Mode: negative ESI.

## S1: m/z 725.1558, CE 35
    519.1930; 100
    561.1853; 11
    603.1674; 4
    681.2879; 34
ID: Best ion formula, uncertain: C31H33O20-. A better scan would help confirm this. Much of the strong signal is not assigned to this ion. Elutes at 2278 s.

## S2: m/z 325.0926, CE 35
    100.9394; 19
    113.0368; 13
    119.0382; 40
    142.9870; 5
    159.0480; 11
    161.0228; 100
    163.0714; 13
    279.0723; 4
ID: Best ion formula, uncertain: C15H17O8-. Elutes at 2276 s.

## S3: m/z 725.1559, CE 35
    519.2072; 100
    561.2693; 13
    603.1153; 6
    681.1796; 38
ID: Best ion formula, uncertain: C31H33O20-. A better scan would help confirm this. Elutes at 2275 s.

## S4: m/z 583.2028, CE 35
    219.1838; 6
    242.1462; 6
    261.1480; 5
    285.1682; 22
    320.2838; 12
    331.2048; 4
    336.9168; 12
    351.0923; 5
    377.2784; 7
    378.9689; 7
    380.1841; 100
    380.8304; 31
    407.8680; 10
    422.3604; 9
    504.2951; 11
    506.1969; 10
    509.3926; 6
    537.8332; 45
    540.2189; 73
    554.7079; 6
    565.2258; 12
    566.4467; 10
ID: Best ion formula, uncertain: C27H35O14-. A better scan would help confirm this. Much of the strong signal is not assigned to this ion. Elutes at 2279 s.

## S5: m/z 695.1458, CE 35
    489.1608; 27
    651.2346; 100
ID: Ion formula C30H31O19-; adduct and structure open. A better scan would help confirm this. Much of the strong signal is not assigned to this ion. Elutes at 2276 s.

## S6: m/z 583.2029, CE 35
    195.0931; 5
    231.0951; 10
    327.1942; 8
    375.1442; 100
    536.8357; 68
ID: Tentatively Cycloolivil glucoside, COc1cc2c(cc1O)C(c1ccc(OC3OC(CO)C(O)C(O)C3O)c(OC)c1)C(CO)C(O)(CO)C2 or a related isomer (C26H34O12, [M+HCOO]-). Elutes at 2272 s.
Peak formulas, by exact mass: 375.1442 = C20H23O7-

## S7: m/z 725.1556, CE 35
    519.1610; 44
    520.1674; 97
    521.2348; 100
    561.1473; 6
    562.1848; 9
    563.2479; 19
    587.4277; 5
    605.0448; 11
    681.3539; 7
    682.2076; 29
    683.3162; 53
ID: Best ion formula, uncertain: C31H33O20-. A better scan would help confirm this. Much of the strong signal is not assigned to this ion. Elutes at 2281 s.

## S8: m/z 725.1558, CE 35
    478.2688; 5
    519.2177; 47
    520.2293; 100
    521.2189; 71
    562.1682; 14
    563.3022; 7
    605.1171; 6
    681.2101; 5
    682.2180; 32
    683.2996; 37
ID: Best ion formula, uncertain: C31H33O20-. A better scan would help confirm this. Much of the strong signal is not assigned to this ion. Elutes at 2279 s.

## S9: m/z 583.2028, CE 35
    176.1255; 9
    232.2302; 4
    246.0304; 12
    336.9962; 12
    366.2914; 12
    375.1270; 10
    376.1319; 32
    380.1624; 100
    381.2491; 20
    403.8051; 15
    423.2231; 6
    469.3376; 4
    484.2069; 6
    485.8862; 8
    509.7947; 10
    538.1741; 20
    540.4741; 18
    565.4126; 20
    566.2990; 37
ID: Best ion formula, uncertain: C27H35O14-. A better scan would help confirm this. Much of the strong signal is not assigned to this ion. Elutes at 2278 s.

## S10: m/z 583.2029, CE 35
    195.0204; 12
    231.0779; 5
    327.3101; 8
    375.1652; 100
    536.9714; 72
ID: Best ion formula, uncertain: C27H35O14-. A better scan would help confirm this. Elutes at 2273 s.
Possible structures for C26H34O12 [M+HCOO]- (probability): Olivil 4'-O-glucoside, COc1cc(C2OCC(O)(Cc3ccc(OC4OC(CO)C(O)C(O)C4O)c(OC)c3)C2CO)ccc1O, p=0.07; COc1cc2c(cc1O)CC(O)(CO)C(CO)C2c1ccc(OC2OC(CO)C(O)C(O)C2O)c(OC)c1, p=0.03; COc1cc(C2c3cc(OC4OC(CO)C(O)C(O)C4O)c(OC)cc3CC(O)(CO)C2CO)ccc1O, p=0.03; not listed, p=0.87
Peak formulas, by exact mass: 375.1652 = C17H27O9-

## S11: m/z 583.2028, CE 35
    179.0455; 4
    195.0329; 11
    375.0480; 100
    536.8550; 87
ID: Best ion formula, uncertain: C27H35O14-. A better scan would help confirm this. Much of the strong signal is not assigned to this ion. Elutes at 2281 s.

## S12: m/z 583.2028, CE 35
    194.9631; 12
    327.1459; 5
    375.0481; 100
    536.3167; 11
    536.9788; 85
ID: Best ion formula, uncertain: C27H35O14-. A better scan would help confirm this. Much of the strong signal is not assigned to this ion. Elutes at 2279 s.

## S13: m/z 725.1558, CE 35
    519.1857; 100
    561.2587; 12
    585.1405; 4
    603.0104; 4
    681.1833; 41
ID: Best ion formula, uncertain: C31H33O20-. A better scan would help confirm this. Elutes at 2277 s.

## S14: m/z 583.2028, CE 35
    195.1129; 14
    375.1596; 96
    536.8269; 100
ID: Best ion formula, uncertain: C27H35O14-. A better scan would help confirm this. Much of the strong signal is not assigned to this ion. Elutes at 2277 s.

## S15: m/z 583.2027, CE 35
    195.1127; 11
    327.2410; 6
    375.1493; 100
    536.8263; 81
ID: Best ion formula, uncertain: C27H35O14-. Elutes at 2275 s.
Possible structures for C26H34O12 [M+HCOO]- (probability): Olivil 4'-O-glucoside, COc1cc(C2OCC(O)(Cc3ccc(OC4OC(CO)C(O)C(O)C4O)c(OC)c3)C2CO)ccc1O, p=0.08; COc1cc2c(cc1O)CC(O)(CO)C(CO)C2c1ccc(OC2OC(CO)C(O)C(O)C2O)c(OC)c1, p=0.04; COc1cc(C2c3cc(OC4OC(CO)C(O)C(O)C4O)c(OC)cc3CC(O)(CO)C2CO)ccc1O, p=0.03; not listed, p=0.85
Peak formulas, by exact mass: 375.1493 = C13H27O12-

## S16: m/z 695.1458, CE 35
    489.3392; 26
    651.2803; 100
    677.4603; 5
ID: Ion formula C30H31O19-; adduct and structure open. A better scan would help confirm this. Much of the strong signal is not assigned to this ion. Elutes at 2274 s.

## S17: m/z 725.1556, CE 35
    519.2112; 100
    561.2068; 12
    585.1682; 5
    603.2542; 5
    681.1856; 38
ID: Best ion formula, uncertain: C31H33O20-. A better scan would help confirm this. Much of the strong signal is not assigned to this ion. Elutes at 2280 s.

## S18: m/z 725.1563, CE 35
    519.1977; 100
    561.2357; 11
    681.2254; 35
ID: Best ion formula, uncertain: C31H33O20-. A better scan would help confirm this. Elutes at 2274 s.

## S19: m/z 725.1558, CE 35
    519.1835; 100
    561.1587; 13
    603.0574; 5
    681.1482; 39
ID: Best ion formula, uncertain: C31H33O20-. A better scan would help confirm this. Elutes at 2279 s.

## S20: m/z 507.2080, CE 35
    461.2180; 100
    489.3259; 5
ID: Best ion formula, uncertain: C22H35O13-. A better scan would help confirm this. Much of the strong signal is not assigned to this ion. Elutes at 2274 s.

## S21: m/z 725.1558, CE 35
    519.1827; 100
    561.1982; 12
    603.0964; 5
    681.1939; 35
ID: Best ion formula, uncertain: C31H33O20-. A better scan would help confirm this. Elutes at 2277 s.

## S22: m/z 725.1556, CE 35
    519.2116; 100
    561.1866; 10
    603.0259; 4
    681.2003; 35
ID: Best ion formula, uncertain: C31H33O20-. A better scan would help confirm this. Much of the strong signal is not assigned to this ion. Elutes at 2280 s.

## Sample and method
Listed for the study as a whole: Petroselinum crispum, blank sample
MS platform: LTQ-FT (Thermo Fisher Scientific)
Sample metadata: cultivar: Paramount; treatment: cultivation shelf grown; organism: Petroselinum crispum; tissue: shoot
Study: LC-MS analysis of parsley
Accession: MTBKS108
